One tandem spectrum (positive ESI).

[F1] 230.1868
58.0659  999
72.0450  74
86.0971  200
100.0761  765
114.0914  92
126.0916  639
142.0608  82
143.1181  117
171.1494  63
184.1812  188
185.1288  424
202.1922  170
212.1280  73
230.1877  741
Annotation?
Ion C11H24N3O2+, likely [M+H]+ of C11H23N3O2; structure open. Confidence 0.75. RT = 0.8 min.
Assigned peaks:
- 58.0659 = C3H8N+
- 72.0450 = C3H6NO+
- 86.0971 = C5H12N+
- 100.0761 = C5H10NO+
- 114.0914 = C6H12NO+
- 126.0916 = C7H12NO+
- 143.1181 = C7H15N2O+ (C4H9NO lost)
- 171.1494 = C9H19N2O+ (C2H5NO lost)
- 184.1812 = C10H22N3+ (CH2O2 lost)
- 185.1288 = C9H17N2O2+ (C2H7N lost)
- 202.1922 = C10H24N3O+ (CO lost)
- 230.1877 = precursor

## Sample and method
Source given for the study: environmental samples
Instrument: Q Exactive HF
Preparation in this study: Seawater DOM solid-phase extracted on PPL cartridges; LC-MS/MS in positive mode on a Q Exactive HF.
This injection: method: LC-MS/MS positive mode, Q Exactive HF; material: seawater dissolved organic matter; setting: incubation experiment E1; extract: PPL solid-phase extraction
Dataset: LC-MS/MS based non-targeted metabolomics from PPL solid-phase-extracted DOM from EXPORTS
Tags: DOM, LC-MS/MS
